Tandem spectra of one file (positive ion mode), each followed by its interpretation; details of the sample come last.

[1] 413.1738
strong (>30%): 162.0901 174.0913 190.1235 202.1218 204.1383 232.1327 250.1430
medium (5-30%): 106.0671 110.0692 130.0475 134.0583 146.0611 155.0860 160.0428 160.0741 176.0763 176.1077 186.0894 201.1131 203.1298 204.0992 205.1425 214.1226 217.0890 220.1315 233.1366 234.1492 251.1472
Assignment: Best ion formula, uncertain: C19H29N2O6S+. A better scan would help confirm this. Estimated probability 0.77. Elutes at 2.0 min.
Peak assignments: 106.0671: C4H12NS+ | 146.0611: C9H8NO+ | 155.0860: C12H11+ | 160.0428: C6H10NO2S+ | 162.0901: C10H12NO+ | 174.0913: C11H12NO+ | 176.1077: C11H14NO+ | 190.1235: C12H16NO+ | 201.1131: C10H17O4+ | 202.1218: C13H16NO+ | 204.1383: C13H18NO+ | 214.1226: C14H16NO+ | 217.0890: C10H17O3S+ | 220.1315: C13H18NO2+ | 232.1327: C14H18NO2+ | 234.1492: C14H20NO2+ | 250.1430: C14H20NO3+

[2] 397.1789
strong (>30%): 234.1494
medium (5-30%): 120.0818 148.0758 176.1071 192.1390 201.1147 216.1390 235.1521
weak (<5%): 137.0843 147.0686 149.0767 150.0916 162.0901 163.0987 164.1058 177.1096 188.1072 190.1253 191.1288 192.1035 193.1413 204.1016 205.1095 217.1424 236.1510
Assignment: Best ion formula, uncertain: C19H29N2O5S+. Estimated probability 0.56. Elutes at 2.0 min.
Peak assignments: 120.0818: C8H10N+ | 148.0758: C9H10NO+ | 150.0916: C9H12NO+ | 176.1071: C11H14NO+ | 188.1072: C12H14NO+ | 192.1390: C12H18NO+ | 216.1390: C14H18NO+ | 234.1494: C14H20NO2+

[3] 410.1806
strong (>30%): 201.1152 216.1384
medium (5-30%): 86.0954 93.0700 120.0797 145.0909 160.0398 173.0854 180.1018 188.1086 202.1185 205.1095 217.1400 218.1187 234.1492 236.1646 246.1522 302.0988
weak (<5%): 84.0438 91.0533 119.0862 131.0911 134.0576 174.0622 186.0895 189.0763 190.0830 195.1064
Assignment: Best ion formula, uncertain: C20H28NO8+. A better scan would help confirm this. Estimated probability 0.71. Elutes at 2.0 min.
Peak assignments: 84.0438: C4H6NO+ | 86.0954: C5H12N+ | 91.0533: C7H7+ | 93.0700: C7H9+ | 119.0862: C9H11+ | 120.0797: C8H10N+ | 160.0398: C9H6NO2+ | 180.1018: C10H14NO2+ | 188.1086: C12H14NO+ | 216.1384: C14H18NO+ | 218.1187: C13H16NO2+ | 234.1492: C14H20NO2+ | 236.1646: C14H22NO2+

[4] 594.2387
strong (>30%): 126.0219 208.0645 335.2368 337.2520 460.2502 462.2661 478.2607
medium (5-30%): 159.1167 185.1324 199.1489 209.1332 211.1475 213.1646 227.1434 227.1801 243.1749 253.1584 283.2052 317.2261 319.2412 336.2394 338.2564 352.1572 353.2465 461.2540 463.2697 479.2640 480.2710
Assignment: Best ion formula, uncertain: C26H44NO10S2+. Class: Steroids and steroid derivatives. Estimated probability 0.64. Elutes at 2.0 min.
Candidates for C26H43NO10S2 [M+H]+, with the chance of each: 30% CC(CCC(=O)NCCS(=O)(=O)O)C1CCC2C3C(O)C=C4CC(OS(=O)(=O)O)CCC4(C)C3CC(O)C12C | 70% none of these
Peak assignments: 126.0219: C2H8NO3S+ | 159.1167: C12H15+ | 185.1324: C14H17+ | 199.1489: C15H19+ | 208.0645: C7H14NO4S+ | 209.1332: C16H17+ | 211.1475: C16H19+ | 213.1646: C16H21+ | 227.1434: C16H19O+ | 227.1801: C17H23+ | 243.1749: C17H23O+ | 253.1584: C18H21O+ | 283.2052: C20H27O+ | 317.2261: C24H29+ | 319.2412: C24H31+ | 335.2368: C24H31O+ | 337.2520: C24H33O+ | 353.2465: C24H33O2+

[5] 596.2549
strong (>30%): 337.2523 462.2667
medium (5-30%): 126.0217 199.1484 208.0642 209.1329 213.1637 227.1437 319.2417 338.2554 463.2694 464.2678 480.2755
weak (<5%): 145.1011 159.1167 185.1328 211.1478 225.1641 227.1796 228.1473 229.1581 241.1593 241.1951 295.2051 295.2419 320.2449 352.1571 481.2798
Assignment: Tentatively 3-Sulfocholyltaurine, CC(CCC(=O)NCCS(=O)(=O)O)C1CCC2C3C(O)CC4CC(OS(=O)(=O)O)CCC4(C)C3CC(O)C12C or a related isomer (C26H45NO10S2, [M+H]+). Class: Steroids and steroid derivatives. Estimated probability 0.53. Elutes at 2.1 min.
Candidates for C26H45NO10S2 [M+H]+, with the chance of each: 40% 3-Sulfocholyltaurine, CC(CCC(=O)NCCS(=O)(=O)O)C1CCC2C3C(O)CC4CC(OS(=O)(=O)O)CCC4(C)C3CC(O)C12C | 13% CC(CCC(=O)NCCS(=O)(=O)O)C1CCC2C3C(OS(=O)(=O)O)CC4CC(O)CCC4(C)C3CC(O)C12C | 6% CC(CCC(=O)NCCS(=O)(=O)O)C1CCC2C3C(OS(=O)(=O)O)C(O)C4CC(O)CCC4(C)C3CCC12C | 41% none of these
Peak assignments: 126.0217: C2H8NO3S+ | 159.1167: C12H15+ | 199.1484: C15H19+ | 208.0642: C7H14NO4S+ | 209.1329: C16H17+ | 213.1637: C16H21+ | 227.1437: C16H19O+ | 227.1796: C17H23+ | 241.1951: C18H25+ | 319.2417: C24H31+ | 337.2523: C24H33O+

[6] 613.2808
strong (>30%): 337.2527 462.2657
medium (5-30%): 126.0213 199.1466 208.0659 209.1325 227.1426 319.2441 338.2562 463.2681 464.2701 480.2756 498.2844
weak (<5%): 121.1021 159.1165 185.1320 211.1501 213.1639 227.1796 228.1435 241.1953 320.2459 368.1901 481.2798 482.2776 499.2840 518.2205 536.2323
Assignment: Tentatively 3-Sulfocholyltaurine, CC(CCC(=O)NCCS(=O)(=O)O)C1CCC2C3C(O)CC4CC(OS(=O)(=O)O)CCC4(C)C3CC(O)C12C or a related isomer (C26H45NO10S2, [M+NH4]+). Class: Steroids and steroid derivatives. Estimated probability 0.52. Elutes at 2.1 min.
Candidates for C26H45NO10S2 [M+NH4]+, with the chance of each: 28% 3-Sulfocholyltaurine, CC(CCC(=O)NCCS(=O)(=O)O)C1CCC2C3C(O)CC4CC(OS(=O)(=O)O)CCC4(C)C3CC(O)C12C | 14% CC(CCC(=O)NCCS(=O)(=O)O)C1CCC2C3C(OS(=O)(=O)O)CC4CC(O)CCC4(C)C3CC(O)C12C | 3% CC(CCC(=O)NCCS(=O)(=O)O)C1CCC2C3C(O)CC4CC(O)CCC4(C)C3CC(OS(=O)(=O)O)C12C (in silico) | 55% none of these
Peak assignments: 126.0213: C2H8NO3S+ | 199.1466: C15H19+ | 213.1639: C16H21+ | 227.1426: C16H19O+ | 227.1796: C17H23+

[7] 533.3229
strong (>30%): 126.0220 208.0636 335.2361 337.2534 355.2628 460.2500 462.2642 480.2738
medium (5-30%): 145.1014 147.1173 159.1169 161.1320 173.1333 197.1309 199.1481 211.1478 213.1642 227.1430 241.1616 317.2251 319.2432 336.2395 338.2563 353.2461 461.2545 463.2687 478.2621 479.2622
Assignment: Likely formula C26H45NO7S ([M+NH4]+, ion C26H49N2O7S+). Class: Steroids and steroid derivatives. Estimated probability 0.92. Elutes at 2.2 min.
Candidates for C26H45NO7S [M+NH4]+, with the chance of each: 27% taurohyocholic acid, CC(CCC(=O)NCCS(=O)(=O)O)C1CCC2C3C(O)C(O)C4CC(O)CCC4(C)C3CCC12C | 5% CC(CCC(=O)NCCS(=O)(=O)O)C1CCC2C3(O)CCC4CC(O)CCC4(C)C3CC(O)C12C | 4% CC(CCC(=O)NCCS(=O)(=O)O)C1CCC2(O)C3C(O)CC4CC(O)CCC4(C)C3CCC12C | 64% none of these
Peak assignments: 126.0220: C2H8NO3S+ | 145.1014: C11H13+ | 147.1173: C11H15+ | 159.1169: C12H15+ | 161.1320: C12H17+ | 173.1333: C13H17+ | 197.1309: C15H17+ | 199.1481: C15H19+ | 208.0636: C7H14NO4S+ | 211.1478: C16H19+ | 213.1642: C16H21+ | 227.1430: C16H19O+ | 241.1616: C14H25OS+ | 317.2251: C16H33N2O2S+ | 480.2738: C26H42NO5S+ (loss of 2 H2O + NH3)

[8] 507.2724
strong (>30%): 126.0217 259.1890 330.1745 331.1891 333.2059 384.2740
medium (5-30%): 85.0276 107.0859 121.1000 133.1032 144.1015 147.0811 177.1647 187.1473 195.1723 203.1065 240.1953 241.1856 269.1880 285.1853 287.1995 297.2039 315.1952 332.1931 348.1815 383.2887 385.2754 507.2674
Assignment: Best ion formula, uncertain: C23H43N2O8S+. A better scan would help confirm this. Estimated probability 0.73. Elutes at 2.2 min.
Peak assignments: 85.0276: C4H5O2+ | 107.0859: C8H11+ | 121.1000: C9H13+ | 126.0217: C2H8NO3S+ | 133.1032: C7H17S+ | 144.1015: C7H14NO2+ | 147.0811: C10H11O+ | 177.1647: C13H21+ | 187.1473: C14H19+ | 203.1065: C13H15O2+ | 240.1953: C14H26NO2+ | 259.1890: C14H27O4+ | 287.1995: C14H27N2O4+ | 315.1952: C20H27O3+ | 330.1745: C16H28NO4S+ | 333.2059: C20H29O4+ | 348.1815: C16H30NO5S+ | 383.2887: C21H39N2O4+ | 384.2740: C21H38NO5+

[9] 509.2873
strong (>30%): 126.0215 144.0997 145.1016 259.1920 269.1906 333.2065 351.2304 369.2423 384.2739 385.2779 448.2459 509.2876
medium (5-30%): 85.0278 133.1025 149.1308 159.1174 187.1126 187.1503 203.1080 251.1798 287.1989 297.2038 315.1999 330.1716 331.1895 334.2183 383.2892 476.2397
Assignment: Likely formula C23H44N2O8S ([M+H]+, ion C23H45N2O8S+). Estimated probability 0.86. Elutes at 2.2 min.
Candidates for C23H44N2O8S [M+H]+, with the chance of each: 22% C[N+](C)(C)CC(CC(=O)[O-])OC(=O)CCCCCCCCCCCCC(=O)NCCS(=O)(=O)O (in silico) | 78% none of these
Peak assignments: 85.0278: C4H5O2+ | 126.0215: C2H8NO3S+ | 133.1025: C10H13+ | 145.1016: C11H13+ | 159.1174: C12H15+ | 187.1126: C13H15O+ | 187.1503: C11H23S+ | 259.1920: C14H27O4+ | 269.1906: C19H25O+ | 287.1989: C14H27N2O4+ | 315.1999: C17H31O3S+ | 330.1716: C16H28NO4S+ | 334.2183: C20H32NOS+ | 351.2304: C16H35N2O4S+ | 383.2892: C21H39N2O4+ | 384.2739: C21H38NO5+ | 509.2876: C23H45N2O8S+ precursor

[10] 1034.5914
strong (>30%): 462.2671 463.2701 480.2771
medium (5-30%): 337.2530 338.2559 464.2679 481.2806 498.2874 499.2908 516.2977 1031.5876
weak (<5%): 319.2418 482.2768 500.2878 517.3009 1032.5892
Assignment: Likely formula C23H44N2O8S ([2M+NH4]+, ion C46H92N5O16S2+). Class: Fatty Acyls. Another ion of the same compound would help confirm this. Estimated probability 0.85. Elutes at 2.3 min.

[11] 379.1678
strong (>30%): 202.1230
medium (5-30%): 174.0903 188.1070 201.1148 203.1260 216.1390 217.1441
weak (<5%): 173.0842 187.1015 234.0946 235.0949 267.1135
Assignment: Likely formula C19H26N2O4S ([M+H]+, ion C19H27N2O4S+). A better scan would help confirm this. Estimated probability 0.73. Elutes at 2.3 min.
Peak assignments: 174.0903: C11H12NO+ | 188.1070: C12H14NO+ | 202.1230: C13H16NO+ | 216.1390: C14H18NO+ | 234.0946: C13H16NOS+

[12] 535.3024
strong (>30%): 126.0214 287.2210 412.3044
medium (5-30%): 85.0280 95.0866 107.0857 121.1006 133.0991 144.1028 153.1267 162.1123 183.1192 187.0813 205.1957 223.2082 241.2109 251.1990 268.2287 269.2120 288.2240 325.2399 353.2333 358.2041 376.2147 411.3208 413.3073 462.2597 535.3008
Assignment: Likely formula C25H46N2O8S ([M+H]+, ion C25H47N2O8S+). A better scan would help confirm this. Estimated probability 0.74. Elutes at 2.3 min.
Candidates for C25H46N2O8S [M+H]+, with the chance of each: 16% C[N+](C)(C)CC(CC(=O)[O-])OC(=O)CCCCCCCC=CCCCCCC(=O)NCCS(=O)(=O)O (in silico) | 84% none of these
Peak assignments: 85.0280: C4H5O2+ | 95.0866: C7H11+ | 107.0857: C8H11+ | 121.1006: C9H13+ | 126.0214: C2H8NO3S+ | 144.1028: C7H14NO2+ | 153.1267: C10H17O+ | 162.1123: C7H16NO3+ | 183.1192: C11H19S+ | 205.1957: C15H25+ | 268.2287: C16H30NO2+ | 269.2120: C16H29O3+ | 287.2210: C16H31O4+ | 358.2041: C18H32NO4S+ | 376.2147: C18H34NO5S+ | 411.3208: C23H43N2O4+ | 412.3044: C23H42NO5+ | 535.3008: C25H47N2O8S+ precursor

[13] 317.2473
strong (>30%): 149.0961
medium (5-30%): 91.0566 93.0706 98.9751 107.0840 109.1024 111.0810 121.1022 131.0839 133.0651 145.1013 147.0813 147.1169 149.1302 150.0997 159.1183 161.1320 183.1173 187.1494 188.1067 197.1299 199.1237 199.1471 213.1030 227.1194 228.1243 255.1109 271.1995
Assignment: Likely formula C21H32O2 ([M+H]+, ion C21H33O2+). Estimated probability 0.82. Elutes at 2.4 min.
Candidates for C21H32O2 [M+H]+, with the chance of each: 15% CCOC1CCC2C3CCC4=C(CCC(=O)C4)C3CCC12CC | 4% pregnenolone, CC(=O)C1CCC2C3CC=C4CC(O)CCC4(C)C3CCC12C | 4% CCOC1CC(C)C2C3CCC4=CC(=O)CCC4C3CCC12C | 77% none of these
Peak assignments: 93.0706: C7H9+ | 107.0840: C8H11+ | 109.1024: C8H13+ | 111.0810: C7H11O+ | 121.1022: C9H13+ | 131.0839: C10H11+ | 133.0651: C9H9O+ | 145.1013: C11H13+ | 147.0813: C10H11O+ | 147.1169: C11H15+ | 149.0961: C10H13O+ | 159.1183: C12H15+ | 161.1320: C12H17+ | 187.1494: C14H19+ | 199.1471: C15H19+

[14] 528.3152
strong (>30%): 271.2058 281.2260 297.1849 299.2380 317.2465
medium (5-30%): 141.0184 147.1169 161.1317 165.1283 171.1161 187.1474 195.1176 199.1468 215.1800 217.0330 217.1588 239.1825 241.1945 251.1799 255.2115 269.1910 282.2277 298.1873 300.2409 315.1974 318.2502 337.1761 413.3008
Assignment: Best ion formula, uncertain: C27H46NO9+. Estimated probability 0.69. Elutes at 2.4 min.
Candidates for C27H42O9 [M+NH4]+, with the chance of each: 14% 17alpha-hydroxypregnanolone glucuronide, CC(=O)C1(O)CCC2C3CCC4CC(OC5OC(C(=O)O)C(O)C(O)C5O)CCC4(C)C3CCC21C | 86% none of these
Peak assignments: 141.0184: C6H5O4+ | 147.1169: C11H15+ | 161.1317: C12H17+ | 165.1283: C11H17O+ | 171.1161: C13H15+ | 187.1474: C14H19+ | 195.1176: C15H15+ | 199.1468: C15H19+ | 215.1800: C16H23+ | 217.0330: C8H9O7+ | 217.1588: C15H21O+ | 241.1945: C18H25+ | 251.1799: C19H23+ | 255.2115: C19H27+ | 269.1910: C19H25O+ | 271.2058: C19H27O+ | 281.2260: C21H29+ | 299.2380: C21H31O+ | 317.2465: C21H33O2+

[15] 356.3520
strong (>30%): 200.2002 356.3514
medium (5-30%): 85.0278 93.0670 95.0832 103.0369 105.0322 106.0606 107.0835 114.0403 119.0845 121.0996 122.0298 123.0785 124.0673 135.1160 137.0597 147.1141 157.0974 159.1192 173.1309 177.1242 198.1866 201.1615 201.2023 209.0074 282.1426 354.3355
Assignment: Best ion formula, uncertain: C22H46NO2+. Elutes at 2.4 min.

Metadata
Sample origin: Mus musculus
Acquired on: impact
Sample metadata: genotype: ApoE knockout; material: feces
Dataset: ApoE-Knockout Mice Hypoxia Antibiotics
